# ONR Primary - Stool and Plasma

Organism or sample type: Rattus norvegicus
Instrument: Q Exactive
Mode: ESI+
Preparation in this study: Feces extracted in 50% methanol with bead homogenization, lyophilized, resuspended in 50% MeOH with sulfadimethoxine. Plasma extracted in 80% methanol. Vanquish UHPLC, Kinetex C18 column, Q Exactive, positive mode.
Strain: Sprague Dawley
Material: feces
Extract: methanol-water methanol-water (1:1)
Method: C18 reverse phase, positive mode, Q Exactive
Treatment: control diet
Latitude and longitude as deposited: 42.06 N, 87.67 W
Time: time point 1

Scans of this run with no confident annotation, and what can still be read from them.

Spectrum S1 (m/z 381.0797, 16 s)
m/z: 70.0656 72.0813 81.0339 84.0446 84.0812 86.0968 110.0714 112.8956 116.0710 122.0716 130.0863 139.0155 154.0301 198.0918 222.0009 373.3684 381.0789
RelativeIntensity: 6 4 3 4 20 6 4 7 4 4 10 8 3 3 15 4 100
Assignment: Tentative formulas, best first: C11H18N4O9P+ (84% of fragment height). If right, neutral C11H17N4O9P, [M+H]+. Under C11H18N4O9P+: peaks explained: 222.0009 C2H9NO9P+, 139.0155 C3H8O4P+, 130.0863 C6H12NO2+, 122.0716 C6H8N3+, 116.0710 C5H10NO2+, 110.0714 C5H8N3+, 86.0968 C5H12N+, 84.0812 C5H10N+, 84.0446 C4H6NO+, 81.0339 C5H5O+, 72.0813 C4H10N+, 70.0656 C4H8N+.

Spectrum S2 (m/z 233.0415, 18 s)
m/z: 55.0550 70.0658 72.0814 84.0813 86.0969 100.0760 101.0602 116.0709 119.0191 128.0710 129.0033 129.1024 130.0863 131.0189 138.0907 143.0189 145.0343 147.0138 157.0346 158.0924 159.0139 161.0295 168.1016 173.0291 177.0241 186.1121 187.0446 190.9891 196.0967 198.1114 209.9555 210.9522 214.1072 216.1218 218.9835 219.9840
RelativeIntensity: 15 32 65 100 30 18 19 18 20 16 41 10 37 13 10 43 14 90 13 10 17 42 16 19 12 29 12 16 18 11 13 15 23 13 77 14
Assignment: By mass alone: 55.0550 C4H7+.

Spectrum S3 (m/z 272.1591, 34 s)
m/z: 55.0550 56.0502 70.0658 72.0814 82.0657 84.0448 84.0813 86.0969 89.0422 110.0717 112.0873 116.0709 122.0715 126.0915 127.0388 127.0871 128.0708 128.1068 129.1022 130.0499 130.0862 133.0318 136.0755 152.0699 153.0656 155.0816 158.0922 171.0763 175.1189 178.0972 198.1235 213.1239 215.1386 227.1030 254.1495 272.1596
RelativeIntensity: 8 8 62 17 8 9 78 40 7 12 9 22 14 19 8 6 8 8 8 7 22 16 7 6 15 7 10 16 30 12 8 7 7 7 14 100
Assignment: Tentative formulas, best first: C12H22N3O4+ (89% of fragment height). If right, neutral C12H21N3O4, [M+H]+. Under C12H22N3O4+: peaks explained: 254.1495 C12H20N3O3+, 227.1030 C10H15N2O4+, 215.1386 C10H19N2O3+, 213.1239 C10H17N2O3+, 198.1235 C9H16N3O2+, 178.0972 C9H12N3O+, 171.0763 C7H11N2O3+, 158.0922 C6H12N3O2+, 155.0816 C7H11N2O2+, 153.0656 C7H9N2O2+, 152.0699 C8H10NO2+, 136.0755 C8H10NO+, 130.0862 C6H12NO2+, 130.0499 C5H8NO3+, 129.1022 C6H13N2O+, 128.1068 C7H14NO+, 128.0708 C6H10NO2+, 127.0871 C6H11N2O+, 127.0388 C6H7O3+, 126.0915 C7H12NO+, 122.0715 C6H8N3+, 116.0709 C5H10NO2+, 112.0873 C5H10N3+, 110.0717 C5H8N3+, 86.0969 C5H12N+, 84.0813 C5H10N+, 84.0448 C4H6NO+, 82.0657 C5H8N+, 72.0814 C4H10N+, 70.0658 C4H8N+, 56.0502 C3H6N+, 55.0550 C4H7+. Mass differences fit H2O to 254.1495.

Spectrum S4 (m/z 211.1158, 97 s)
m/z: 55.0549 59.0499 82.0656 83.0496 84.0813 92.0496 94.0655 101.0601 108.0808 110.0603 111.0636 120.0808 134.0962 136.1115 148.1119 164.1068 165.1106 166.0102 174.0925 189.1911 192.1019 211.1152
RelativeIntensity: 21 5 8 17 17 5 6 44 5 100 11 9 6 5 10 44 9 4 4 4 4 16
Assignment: Best ion formula, uncertain: C11H16NO3+. The selected precursor is its M+1 isotope peak.

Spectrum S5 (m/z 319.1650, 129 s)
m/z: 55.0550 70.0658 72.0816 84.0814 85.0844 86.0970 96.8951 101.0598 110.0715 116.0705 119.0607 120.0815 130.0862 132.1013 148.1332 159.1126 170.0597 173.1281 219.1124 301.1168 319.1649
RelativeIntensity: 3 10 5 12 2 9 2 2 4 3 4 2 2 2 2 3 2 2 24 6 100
ion: [C4H7+] [C4H8N+] [C4H10N+] [C5H10N+] - [C5H12N+] - [C5H9O2+] - [C5H10NO2+] [C7H7N2+] [C8H10N+] [C6H12NO2+] [C6H14NO2+] [C7H18NO2+] [C7H15N2O2+] [C11H8NO+] [C8H17N2O2+] [C12H15N2O2+] - [C17H23N2O4+ (precursor)]
Assignment: Best ion formula, uncertain: C17H23N2O4+. This spectrum alone may not be enough to confirm it.

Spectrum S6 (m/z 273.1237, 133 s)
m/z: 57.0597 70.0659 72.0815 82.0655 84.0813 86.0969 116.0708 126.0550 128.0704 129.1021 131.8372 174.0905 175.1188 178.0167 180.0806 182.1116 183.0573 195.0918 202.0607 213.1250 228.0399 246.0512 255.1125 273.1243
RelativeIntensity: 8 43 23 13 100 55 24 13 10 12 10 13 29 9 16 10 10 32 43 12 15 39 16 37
ion: - [C4H8N+] [C4H10N+] [C5H8N+] [C5H10N+] [C5H12N+] [C5H10NO2+] [C6H8NO2+] [C6H10NO2+] - - - - - [C13H10N+ loss of C2H7NO3] - - [C13H11N2+ loss of C2H6O3] - - - - [C15H15N2O2+ loss of H2O] [C15H17N2O3+ (precursor)]
Assignment: Best ion formula, uncertain: C15H17N2O3+. This scan alone may not settle the call.

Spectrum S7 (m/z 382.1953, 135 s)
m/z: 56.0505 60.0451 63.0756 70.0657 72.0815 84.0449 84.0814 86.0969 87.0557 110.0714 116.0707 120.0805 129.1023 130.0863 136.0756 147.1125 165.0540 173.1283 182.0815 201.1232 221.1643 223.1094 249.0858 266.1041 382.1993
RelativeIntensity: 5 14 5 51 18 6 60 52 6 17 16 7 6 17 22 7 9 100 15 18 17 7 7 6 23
ion: [C3H6N+] [C2H6NO+] - [C4H8N+] [C4H10N+] [C4H6NO+] [C5H10N+] [C5H12N+] [C3H7N2O+] [C5H8N3+] [C5H10NO2+] [C8H10N+] [C6H13N2O+] [C6H12NO2+] [C8H10NO+] [C6H15N2O2+] [C9H9O3+] [C8H17N2O2+] [C9H12NO3+] [C9H17N2O3+] [C13H21N2O+] - - - [C18H28N3O6+ (precursor)]
Assignment: Likely formula C18H27N3O6 ([M+H]+, ion C18H28N3O6+).

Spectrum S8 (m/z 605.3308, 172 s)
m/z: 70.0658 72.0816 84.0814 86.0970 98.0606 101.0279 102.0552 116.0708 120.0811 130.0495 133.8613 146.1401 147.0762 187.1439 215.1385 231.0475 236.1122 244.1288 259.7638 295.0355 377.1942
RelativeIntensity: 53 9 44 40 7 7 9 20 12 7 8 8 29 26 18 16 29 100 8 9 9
ion: [C4H8N+] [C4H10N+] [C5H10N+] [C5H12N+] [C5H8NO+] - [C4H8NO2+] [C5H10NO2+] [C8H10N+] [C5H8NO3+] - [C5H16N5+] [C5H11N2O3+] [C9H19N2O2+] [C10H19N2O3+] - - [C10H18N3O4+] - - [C17H25N6O4+]
Assignment: Likely formula C29H44N6O8 ([M+H]+, ion C29H45N6O8+). Likely class: Polypeptides.

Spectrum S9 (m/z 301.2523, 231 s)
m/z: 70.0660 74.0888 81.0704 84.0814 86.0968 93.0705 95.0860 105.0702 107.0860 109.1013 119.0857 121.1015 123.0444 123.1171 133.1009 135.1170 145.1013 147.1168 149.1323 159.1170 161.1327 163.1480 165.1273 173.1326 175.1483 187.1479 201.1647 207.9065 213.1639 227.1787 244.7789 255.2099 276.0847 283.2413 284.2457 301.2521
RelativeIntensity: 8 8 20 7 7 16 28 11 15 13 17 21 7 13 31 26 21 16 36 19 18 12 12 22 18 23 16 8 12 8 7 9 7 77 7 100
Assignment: By mass alone: 173.1326 C13H17+, 163.1480 C12H19+, 161.1327 C12H17+, 159.1170 C12H15+, 149.1323 C11H17+, 147.1168 C11H15+, 145.1013 C11H13+, 135.1170 C10H15+, 133.1009 C10H13+, 123.1171 C9H15+, 121.1015 C9H13+, 119.0857 C9H11+, 109.1013 C8H13+, 107.0860 C8H11+, 105.0702 C8H9+, 95.0860 C7H11+, 93.0705 C7H9+, 86.0968 C5H12N+, 84.0814 C5H10N+, 81.0704 C6H9+, 70.0660 C4H8N+.

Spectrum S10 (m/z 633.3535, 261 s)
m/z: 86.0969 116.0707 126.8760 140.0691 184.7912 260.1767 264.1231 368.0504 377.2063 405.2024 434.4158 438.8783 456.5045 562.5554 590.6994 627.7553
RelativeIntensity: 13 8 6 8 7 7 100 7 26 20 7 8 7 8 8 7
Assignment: By mass alone: 116.0707 C5H10NO2+, 86.0969 C5H12N+.

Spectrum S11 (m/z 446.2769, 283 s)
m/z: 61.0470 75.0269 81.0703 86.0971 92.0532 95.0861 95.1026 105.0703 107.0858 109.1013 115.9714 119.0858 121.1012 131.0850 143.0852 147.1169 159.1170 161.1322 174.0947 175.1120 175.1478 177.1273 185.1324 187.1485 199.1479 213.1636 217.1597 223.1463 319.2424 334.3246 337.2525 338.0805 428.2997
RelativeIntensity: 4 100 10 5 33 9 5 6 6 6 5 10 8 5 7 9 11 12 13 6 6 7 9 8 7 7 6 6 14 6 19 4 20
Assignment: By mass alone: 161.1322 C12H17+, 159.1170 C12H15+, 147.1169 C11H15+, 143.0852 C11H11+, 121.1012 C9H13+, 119.0858 C9H11+, 109.1013 C8H13+, 107.0858 C8H11+, 105.0703 C8H9+, 95.0861 C7H11+, 81.0703 C6H9+.

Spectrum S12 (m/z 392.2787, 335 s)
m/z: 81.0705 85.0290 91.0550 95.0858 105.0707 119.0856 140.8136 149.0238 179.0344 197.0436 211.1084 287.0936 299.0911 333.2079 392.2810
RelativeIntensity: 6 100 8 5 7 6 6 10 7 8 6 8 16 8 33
ion: [C6H9+] [C4H5O2+] [C7H7+] [C7H11+] [C8H9+] [C9H11+] - [C8H5O3+] [C9H7O4+] - - - - [C20H29O4+ loss of C3H9N] [C23H38NO4+ (precursor)]
Assignment: A weak lead: CAR 16:4, C23H38NO4, [M]+.

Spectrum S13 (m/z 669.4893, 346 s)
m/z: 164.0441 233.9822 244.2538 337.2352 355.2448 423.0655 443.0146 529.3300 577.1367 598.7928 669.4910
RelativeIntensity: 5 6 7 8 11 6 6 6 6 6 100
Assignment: Best ion formula, uncertain: C36H70NaO9+.

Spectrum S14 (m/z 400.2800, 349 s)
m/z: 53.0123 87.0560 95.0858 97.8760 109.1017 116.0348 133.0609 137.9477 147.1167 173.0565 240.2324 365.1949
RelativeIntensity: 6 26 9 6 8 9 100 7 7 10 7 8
ion: - [C3H7N2O+] [C7H11+] - [C8H13+] [C4H6NO3+] [C4H9N2O3+] - [C11H15+] [C6H9N2O4+] [C15H30NO+] -
Assignment: [M+H]+ of C20H37N3O5; a weak lead is CCCCCCCCCCCCCC(=O)NCC(=O)NC(CC(N)=O)C(=O)O or something close to it. Likely class: Carboxylic acids and derivatives.
Structure candidates for C20H37N3O5 [M+H]+, most likely first: CCCCCCCCCCCCCC(=O)NCC(=O)NC(CC(N)=O)C(=O)O: 69%; not listed: 31%

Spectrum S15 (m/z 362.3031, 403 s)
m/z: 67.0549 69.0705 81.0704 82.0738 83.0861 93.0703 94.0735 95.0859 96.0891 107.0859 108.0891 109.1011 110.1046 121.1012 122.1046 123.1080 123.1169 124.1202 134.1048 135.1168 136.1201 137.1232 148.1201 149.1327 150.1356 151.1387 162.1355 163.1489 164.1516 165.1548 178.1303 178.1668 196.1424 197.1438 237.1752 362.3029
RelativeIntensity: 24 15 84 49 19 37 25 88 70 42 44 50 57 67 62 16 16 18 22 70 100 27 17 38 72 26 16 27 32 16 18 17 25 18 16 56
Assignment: By mass alone: 149.1327 C11H17+, 135.1168 C10H15+, 123.1169 C9H15+, 121.1012 C9H13+, 109.1011 C8H13+, 107.0859 C8H11+, 95.0859 C7H11+, 93.0703 C7H9+, 83.0861 C6H11+, 81.0704 C6H9+, 69.0705 C5H9+, 67.0549 C5H7+.
